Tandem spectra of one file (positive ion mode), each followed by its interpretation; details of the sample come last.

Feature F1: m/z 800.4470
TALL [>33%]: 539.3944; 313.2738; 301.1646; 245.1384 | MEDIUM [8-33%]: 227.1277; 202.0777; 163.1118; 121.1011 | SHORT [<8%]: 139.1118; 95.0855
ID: A weak lead: SQDG 28:2;O3, C37H66O15S, [M+NH4]+. Retention 10.4 min.
Peaks: 95.0855 = C7H11+; 139.1118 = C9H15O+; 163.1118 = C11H15O+; 227.1277 = C12H19O4+; 245.1384 = C12H21O5+; 301.1646 = C15H25O6+; 313.2738 = C19H37O3+; 539.3944 = C31H55O7+

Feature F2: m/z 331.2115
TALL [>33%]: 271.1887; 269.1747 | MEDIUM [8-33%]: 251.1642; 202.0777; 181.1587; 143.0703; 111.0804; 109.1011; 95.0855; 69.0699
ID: Ion C17H31O6+, likely [M+H]+ of C17H30O6; structure open. Retention 9.6 min.
Peaks: 69.0699 = C5H9+; 95.0855 = C7H11+; 109.1011 = C8H13+; 111.0804 = C7H11O+; 143.0703 = C7H11O3+; 181.1587 = C12H21O+; 251.1642 = C15H23O3+ (loss of C2H8O3); 269.1747 = C15H25O4+ (loss of C2H6O2)

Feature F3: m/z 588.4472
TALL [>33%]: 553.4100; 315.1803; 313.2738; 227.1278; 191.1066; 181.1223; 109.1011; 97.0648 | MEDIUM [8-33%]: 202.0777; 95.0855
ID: Tentatively CCCCCCCCCCCC(=O)OCC(COC(=O)CCCCCCCCCCC)OC(=O)CCC(=O)OC or a related isomer (C32H58O8, [M+NH4]+). Retention 11.9 min.
Peaks: 95.0855 = C7H11+; 97.0648 = C6H9O+; 109.1011 = C8H13+; 181.1223 = C11H17O2+; 191.1066 = C12H15O2+; 227.1278 = C12H19O4+; 313.2738 = C19H37O3+; 315.1803 = C16H27O6+; 553.4100 = C32H57O7+ (loss of H2O + NH3)

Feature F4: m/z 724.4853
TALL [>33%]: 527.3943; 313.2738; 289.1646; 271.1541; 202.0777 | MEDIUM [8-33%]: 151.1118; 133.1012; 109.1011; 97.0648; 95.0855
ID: A weak lead: MGDG 27:1;O3, C36H66O13, [M+NH4]+. Retention 10.5 min.
Peaks: 95.0855 = C7H11+; 97.0648 = C6H9O+; 109.1011 = C8H13+; 133.1012 = C10H13+; 151.1118 = C10H15O+; 271.1541 = C14H23O5+; 289.1646 = C14H25O6+; 313.2738 = C19H37O3+; 527.3943 = C30H55O7+

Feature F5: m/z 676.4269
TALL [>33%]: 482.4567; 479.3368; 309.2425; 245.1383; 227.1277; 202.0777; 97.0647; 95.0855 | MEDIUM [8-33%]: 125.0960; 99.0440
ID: Ion formula probably C34H62NO12+. Retention 10.0 min.
Peaks: 95.0855 = C7H11+; 97.0647 = C6H9O+; 99.0440 = C5H7O2+; 125.0960 = C8H13O+; 227.1277 = C12H19O4+; 245.1383 = C12H21O5+; 309.2425 = C19H33O3+; 479.3368 = C28H47O6+; 482.4567 = C30H60NO3+

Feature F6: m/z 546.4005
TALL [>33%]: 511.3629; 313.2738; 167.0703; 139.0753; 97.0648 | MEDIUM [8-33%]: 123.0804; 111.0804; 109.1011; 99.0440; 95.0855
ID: Ion formula probably C29H56NO8+. Retention 11.5 min.
Peaks: 95.0855 = C7H11+; 97.0648 = C6H9O+; 99.0440 = C5H7O2+; 109.1011 = C8H13+; 111.0804 = C7H11O+; 139.0753 = C8H11O2+; 167.0703 = C9H11O3+; 313.2738 = C19H37O3+; 511.3629 = C29H51O7+ (loss of H2O + NH3)

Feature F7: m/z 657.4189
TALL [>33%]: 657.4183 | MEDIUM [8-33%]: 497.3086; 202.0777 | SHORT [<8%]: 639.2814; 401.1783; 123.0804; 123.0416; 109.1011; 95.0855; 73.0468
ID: Ion formula probably C33H62NaO11+. Another ion of the same compound would help confirm this. Retention 10.8 min.
Peaks: 95.0855 = C7H11+; 109.1011 = C8H13+; 123.0416 = C5H8NaO2+; 401.1783 = C17H30NaO9+; 497.3086 = C25H46NaO8+; 657.4183 = C33H62NaO11+ (precursor)

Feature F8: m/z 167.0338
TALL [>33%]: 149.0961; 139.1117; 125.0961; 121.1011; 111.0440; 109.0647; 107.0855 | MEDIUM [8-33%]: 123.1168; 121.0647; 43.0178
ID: Ion C8H7O4+, likely [M+H]+ of C8H6O4; structure open. Some main peaks are unassigned, so the spectrum may be mixed. Retention 12.0 min.

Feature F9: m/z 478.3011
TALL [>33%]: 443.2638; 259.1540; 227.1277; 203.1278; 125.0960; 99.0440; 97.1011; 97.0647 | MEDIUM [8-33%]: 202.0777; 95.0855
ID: Ion formula probably C23H44NO9+. Retention 9.5 min.
Peaks: 95.0855 = C7H11+; 97.0647 = C6H9O+; 97.1011 = C7H13+; 99.0440 = C5H7O2+; 125.0960 = C8H13O+; 203.1278 = C10H19O4+; 227.1277 = C12H19O4+; 259.1540 = C13H23O5+; 443.2638 = C23H39O8+ (loss of H2O + NH3)

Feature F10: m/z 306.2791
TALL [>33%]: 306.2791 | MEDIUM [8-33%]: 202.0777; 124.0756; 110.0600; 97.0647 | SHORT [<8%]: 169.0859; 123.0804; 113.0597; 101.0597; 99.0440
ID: [M+H]+ of C20H35NO; probably 4-(tetradecylamino)phenol, CCCCCCCCCCCCCCNc1ccc(O)cc1 or a near isomer. Retention 11.5 min.
Ranked candidates for C20H35NO [M+H]+: 4-(tetradecylamino)phenol, CCCCCCCCCCCCCCNc1ccc(O)cc1 (0.36); 4-(12-methyltridecylamino)phenol, CC(C)CCCCCCCCCCCNc1ccc(O)cc1 (0.05); CCCCCCCCCCCCCNc1ccc(OC)cc1 (0.03); other (0.56)
Peaks: 97.0647 = C6H9O+; 110.0600 = C6H8NO+; 124.0756 = C7H10NO+; 306.2791 = C20H36NO+ (precursor)

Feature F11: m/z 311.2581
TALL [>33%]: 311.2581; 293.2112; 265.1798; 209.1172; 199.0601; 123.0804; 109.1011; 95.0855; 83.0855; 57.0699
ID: [M+H]+ of C19H34O3; probably S-Methoprene, COC(C)(C)CCCC(C)CC=CC(C)=CC(=O)OC(C)C or a near isomer. Retention 9.1 min.
Ranked candidates for C19H34O3 [M+H]+: S-Methoprene, COC(C)(C)CCCC(C)CC=CC(C)=CC(=O)OC(C)C (0.44); CCC(C)CC(C)CC(C)CC(C)C1=C(C)C(=O)C(C)(O)O1 (0.09); COC(C)(C)CCCC(C)CC=C(C(C)=CC(=O)O)C(C)C (0.05); other (0.42)
Peaks: 57.0699 = C4H9+; 83.0855 = C6H11+; 95.0855 = C7H11+; 109.1011 = C8H13+; 311.2581 = C19H35O3+ (precursor)

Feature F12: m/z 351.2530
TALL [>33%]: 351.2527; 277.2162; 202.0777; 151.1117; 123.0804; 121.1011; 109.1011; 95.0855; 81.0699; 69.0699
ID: Ion formula probably C21H35O4+. Retention 9.7 min.
Peaks: 69.0699 = C5H9+; 81.0699 = C6H9+; 95.0855 = C7H11+; 109.1011 = C8H13+; 151.1117 = C10H15O+; 277.2162 = C18H29O2+ (loss of C3H6O2); 351.2527 = C21H35O4+ (precursor)

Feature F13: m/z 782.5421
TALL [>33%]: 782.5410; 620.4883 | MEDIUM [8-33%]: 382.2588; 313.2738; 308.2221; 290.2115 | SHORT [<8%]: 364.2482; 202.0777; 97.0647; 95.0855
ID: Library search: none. No confident formula. Neutral losses: C6H10O5 to 620.4883. Low-mass fragments fit 97.0647 C6H9O+, 95.0855 C7H11+. Retention 10.0 min.

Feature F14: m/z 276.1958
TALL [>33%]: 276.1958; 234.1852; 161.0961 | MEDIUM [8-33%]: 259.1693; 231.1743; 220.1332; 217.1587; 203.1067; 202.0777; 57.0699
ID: Ion C17H26NO2+, likely [M+H]+ of C17H25NO2; structure open. Retention 9.3 min.
Peaks: 57.0699 = C4H9+; 161.0961 = C11H13O+; 203.1067 = C13H15O2+ (loss of C4H11N); 217.1587 = C15H21O+ (loss of C2H5NO); 220.1332 = C13H18NO2+ (loss of C4H8); 231.1743 = C16H23O+ (loss of CH3NO); 234.1852 = C15H24NO+ (loss of C2H2O); 259.1693 = C17H23O2+ (loss of NH3); 276.1958 = C17H26NO2+ (precursor)

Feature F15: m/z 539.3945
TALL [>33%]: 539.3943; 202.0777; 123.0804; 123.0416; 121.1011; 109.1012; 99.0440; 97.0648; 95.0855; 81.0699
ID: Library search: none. No confident formula. Low-mass fragments fit 109.1012 C8H13+, 99.0440 C5H7O2+, 97.0648 C6H9O+, 95.0855 C7H11+, 81.0699 C6H9+. Retention 10.4 min.

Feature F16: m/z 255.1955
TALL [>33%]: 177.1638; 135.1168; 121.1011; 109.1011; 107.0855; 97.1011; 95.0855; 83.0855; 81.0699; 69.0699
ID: Tentatively 14-methoxy-14-oxotetradecanoic acid, COC(=O)CCCCCCCCCCCCC(=O)O or a related isomer (C15H28O4, [M+H-H2O]+). Retention 9.7 min.
Ranked candidates for C15H28O4 [M+H-H2O]+: 14-methoxy-14-oxotetradecanoic acid, COC(=O)CCCCCCCCCCCCC(=O)O (0.20); other (0.80)
Peaks: 69.0699 = C5H9+; 81.0699 = C6H9+; 83.0855 = C6H11+; 95.0855 = C7H11+; 97.1011 = C7H13+; 107.0855 = C8H11+; 109.1011 = C8H13+; 135.1168 = C10H15+; 177.1638 = C13H21+ (loss of C2H6O3)

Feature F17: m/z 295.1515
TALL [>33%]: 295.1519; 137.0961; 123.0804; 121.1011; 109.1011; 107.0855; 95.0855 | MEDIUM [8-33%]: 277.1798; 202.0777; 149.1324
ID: Ion C14H24NaO5+, likely [M+Na]+ of C14H24O5; structure open. A better scan would help confirm this. Retention 8.6 min.
Peaks: 95.0855 = C7H11+; 107.0855 = C8H11+; 109.1011 = C8H13+; 149.1324 = C11H17+; 295.1519 = C14H24NaO5+ (precursor)

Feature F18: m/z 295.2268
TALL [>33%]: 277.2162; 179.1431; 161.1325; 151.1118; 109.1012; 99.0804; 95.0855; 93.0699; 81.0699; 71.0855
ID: A weak lead: FA 18:3;O, C18H30O3, [M+H]+. Retention 10.0 min.
Peaks: 71.0855 = C5H11+; 81.0699 = C6H9+; 93.0699 = C7H9+; 95.0855 = C7H11+; 99.0804 = C6H11O+; 109.1012 = C8H13+; 151.1118 = C10H15O+; 161.1325 = C12H17+; 179.1431 = C12H19O+; 277.2162 = C18H29O2+ (loss of H2O)

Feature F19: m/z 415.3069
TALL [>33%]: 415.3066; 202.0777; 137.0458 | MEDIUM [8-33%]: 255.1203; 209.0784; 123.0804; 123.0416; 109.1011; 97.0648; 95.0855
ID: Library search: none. Ranked ion formulas (unconfirmed): C24H39N4O2+ (score 0.25, explains 80%). Low-mass fragments fit 137.0458 C5H5N4O+, 109.1011 C8H13+, 97.0648 C6H9O+, 95.0855 C7H11+. Retention 10.4 min.

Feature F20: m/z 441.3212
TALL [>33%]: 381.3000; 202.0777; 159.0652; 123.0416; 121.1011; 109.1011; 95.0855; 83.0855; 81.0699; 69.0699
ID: Ion formula probably C25H45O6+. Retention 11.1 min.
Peaks: 69.0699 = C5H9+; 81.0699 = C6H9+; 83.0855 = C6H11+; 95.0855 = C7H11+; 109.1011 = C8H13+; 159.0652 = C7H11O4+; 381.3000 = C23H41O4+ (loss of C2H4O2)

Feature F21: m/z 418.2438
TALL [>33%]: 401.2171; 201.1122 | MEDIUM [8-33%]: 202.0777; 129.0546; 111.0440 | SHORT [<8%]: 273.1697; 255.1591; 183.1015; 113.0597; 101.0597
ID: Tentatively (AA-BD)2 cylic, O=C1CCCCC(=O)OCCCCOC(=O)CCCCC(=O)OCCCCO1 (C20H32O8, [M+NH4]+). Retention 9.1 min.
Ranked candidates for C20H32O8 [M+NH4]+: (AA-BD)2 cylic, O=C1CCCCC(=O)OCCCCOC(=O)CCCCC(=O)OCCCCO1 (0.68); other (0.32)
Peaks: 101.0597 = C5H9O2+; 111.0440 = C6H7O2+; 113.0597 = C6H9O2+; 129.0546 = C6H9O3+; 183.1015 = C10H15O3+; 201.1122 = C10H17O4+; 255.1591 = C14H23O4+; 273.1697 = C14H25O5+; 401.2171 = C20H33O8+ (loss of NH3)

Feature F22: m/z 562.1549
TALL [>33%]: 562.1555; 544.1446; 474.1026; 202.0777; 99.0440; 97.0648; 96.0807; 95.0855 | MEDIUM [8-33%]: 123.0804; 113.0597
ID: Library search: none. Ranked ion formulas (unconfirmed): C26H28NO13+ (score 0.84, explains 100%). If C26H28NO13+: fragments: 544.1446 C26H26NO12+, 474.1026 C22H20NO11+, 113.0597 C6H9O2+, 99.0440 C5H7O2+, 97.0648 C6H9O+, 96.0807 C6H10N+, 95.0855 C7H11+. Neutral losses: H2O to 544.1446. Retention 8.7 min.

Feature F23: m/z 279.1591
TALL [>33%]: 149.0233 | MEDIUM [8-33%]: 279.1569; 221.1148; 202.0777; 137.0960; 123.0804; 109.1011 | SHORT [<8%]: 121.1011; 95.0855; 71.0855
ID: Ion C16H23O4+, likely [M+H]+ of C16H22O4; structure open. Retention 12.0 min.
Ranked candidates for C16H22O4 [M+H]+: MEHP, CCCCC(CC)COC(=O)c1ccccc1C(=O)O (0.30); Dibutyl phthalate, CCCCOC(=O)c1ccccc1C(=O)OCCCC (0.15); Diisobutyl phthalate, CC(C)COC(=O)c1ccccc1C(=O)OCC(C)C (0.08); Octyl hydrogen phthalate, CCCCCCCCOC(=O)c1ccccc1C(=O)O (0.06); other (0.41)
Peaks: 71.0855 = C5H11+; 95.0855 = C7H11+; 109.1011 = C8H13+; 149.0233 = C8H5O3+; 279.1569 = C16H23O4+ (precursor)

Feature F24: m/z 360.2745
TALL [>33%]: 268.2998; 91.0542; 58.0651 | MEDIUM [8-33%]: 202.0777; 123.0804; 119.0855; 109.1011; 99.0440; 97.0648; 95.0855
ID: Ion formula probably C19H38NO5+. Retention 10.4 min.
Peaks: 58.0651 = C3H8N+; 91.0542 = C7H7+; 95.0855 = C7H11+; 97.0648 = C6H9O+; 99.0440 = C5H7O2+; 109.1011 = C8H13+; 119.0855 = C9H11+

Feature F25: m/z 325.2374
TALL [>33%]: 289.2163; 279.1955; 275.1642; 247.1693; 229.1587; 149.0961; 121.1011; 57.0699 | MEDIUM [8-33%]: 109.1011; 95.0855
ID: Ion C19H33O4+, likely [M+H]+ of C19H32O4; structure open. Retention 9.4 min.
Peaks: 57.0699 = C4H9+; 95.0855 = C7H11+; 109.1011 = C8H13+; 149.0961 = C10H13O+; 229.1587 = C16H21O+ (loss of C3H12O3); 247.1693 = C16H23O2+ (loss of C3H10O2); 279.1955 = C17H27O3+ (loss of C2H6O); 289.2163 = C19H29O2+ (loss of 2 H2O)

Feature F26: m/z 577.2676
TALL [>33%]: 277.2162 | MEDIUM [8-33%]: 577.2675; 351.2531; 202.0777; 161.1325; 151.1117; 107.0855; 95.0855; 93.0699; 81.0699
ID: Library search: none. Ranked ion formulas (unconfirmed): C27H45O11S+ (score 0.72, explains 100%). Top candidate: [M+H]+ of C27H44O11S. If C27H45O11S+: assigned ions: 351.2531 C21H35O4+, 277.2162 C18H29O2+, 161.1325 C12H17+, 151.1117 C10H15O+, 107.0855 C8H11+, 95.0855 C7H11+, 93.0699 C7H9+, 81.0699 C6H9+. Retention 8.5 min.

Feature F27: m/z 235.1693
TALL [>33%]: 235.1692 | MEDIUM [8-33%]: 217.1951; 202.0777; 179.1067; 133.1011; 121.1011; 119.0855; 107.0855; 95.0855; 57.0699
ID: Ion C15H23O2+, likely [M+H]+ of C15H22O2; structure open. Retention 9.9 min.
Peaks: 57.0699 = C4H9+; 95.0855 = C7H11+; 107.0855 = C8H11+; 119.0855 = C9H11+; 133.1011 = C10H13+; 179.1067 = C11H15O2+ (loss of C4H8); 235.1692 = C15H23O2+ (precursor)

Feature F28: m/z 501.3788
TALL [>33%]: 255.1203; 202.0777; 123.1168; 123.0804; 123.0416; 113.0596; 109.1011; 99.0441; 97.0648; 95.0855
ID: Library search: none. No confident formula. Low-mass fragments fit 113.0596 C6H9O2+, 109.1011 C8H13+, 99.0441 C5H7O2+, 97.0648 C6H9O+, 95.0855 C7H11+. Retention 10.7 min.

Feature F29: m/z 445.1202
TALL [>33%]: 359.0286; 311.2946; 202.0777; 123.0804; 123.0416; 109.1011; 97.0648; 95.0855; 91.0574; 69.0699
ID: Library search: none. No confident formula. Low-mass fragments fit 109.1011 C8H13+, 97.0648 C6H9O+, 95.0855 C7H11+, 69.0699 C5H9+. Retention 10.7 min.

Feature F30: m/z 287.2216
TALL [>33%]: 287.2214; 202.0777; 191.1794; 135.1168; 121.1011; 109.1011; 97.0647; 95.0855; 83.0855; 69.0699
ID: Ion C16H31O4+, likely [M+H]+ of C16H30O4; structure open. Retention 10.0 min.
Peaks: 69.0699 = C5H9+; 83.0855 = C6H11+; 95.0855 = C7H11+; 97.0647 = C6H9O+; 109.1011 = C8H13+; 135.1168 = C10H15+; 191.1794 = C14H23+ (loss of C2H8O4); 287.2214 = C16H31O4+ (precursor)

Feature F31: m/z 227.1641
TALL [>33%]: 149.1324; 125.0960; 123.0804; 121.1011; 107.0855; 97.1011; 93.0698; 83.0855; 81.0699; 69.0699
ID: Ion C13H23O3+, likely [M+H]+ of C13H22O3; structure open. Retention 10.0 min.
Peaks: 69.0699 = C5H9+; 81.0699 = C6H9+; 83.0855 = C6H11+; 93.0698 = C7H9+; 97.1011 = C7H13+; 107.0855 = C8H11+; 125.0960 = C8H13O+; 149.1324 = C11H17+ (loss of C2H6O3)

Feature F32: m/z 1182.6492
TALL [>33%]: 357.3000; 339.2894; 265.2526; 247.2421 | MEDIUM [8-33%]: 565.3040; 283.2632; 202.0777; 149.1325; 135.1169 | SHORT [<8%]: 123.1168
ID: A weak lead: SQMG 18:1, C27H50O11S, [2M+NH4]+. Another ion of the same compound would help confirm this. Retention 10.2 min.
Peaks: 135.1169 = C10H15+; 149.1325 = C11H17+; 247.2421 = C18H31+; 265.2526 = C18H33O+; 283.2632 = C18H35O2+; 339.2894 = C21H39O3+; 357.3000 = C21H41O4+

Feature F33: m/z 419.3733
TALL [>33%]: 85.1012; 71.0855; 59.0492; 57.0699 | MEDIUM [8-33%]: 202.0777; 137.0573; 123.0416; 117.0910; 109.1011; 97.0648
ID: Ion formula probably C24H51O5+. Retention 12.0 min.
Ranked candidates for C24H50O5 [M+H]+: CCCCCCCCCCCCOCC(C)OCC(C)OCC(C)OCC(C)O (0.37); 2-[2-[2-(2-dodecoxypropoxy)propoxy]propoxy]propan-1-ol, CCCCCCCCCCCCOC(C)COC(C)COC(C)COC(C)CO (0.05); other (0.58)
Peaks: 57.0699 = C4H9+; 59.0492 = C3H7O+; 71.0855 = C5H11+; 85.1012 = C6H13+; 97.0648 = C6H9O+; 109.1011 = C8H13+; 117.0910 = C6H13O2+

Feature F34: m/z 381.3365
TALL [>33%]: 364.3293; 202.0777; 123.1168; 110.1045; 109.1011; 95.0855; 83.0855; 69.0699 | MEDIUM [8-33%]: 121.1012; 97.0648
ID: Ion C24H45O3+, likely [M+H]+ of C24H44O3; structure open. Retention 11.1 min.
Peaks: 69.0699 = C5H9+; 83.0855 = C6H11+; 95.0855 = C7H11+; 97.0648 = C6H9O+; 109.1011 = C8H13+

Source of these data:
MS platform: Orbitrap Exploris 120
Preparation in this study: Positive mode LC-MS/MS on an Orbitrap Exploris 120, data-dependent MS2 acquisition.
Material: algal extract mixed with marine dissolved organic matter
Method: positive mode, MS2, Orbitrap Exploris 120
Title: DOM Interlab LCMS Study - Lab 19
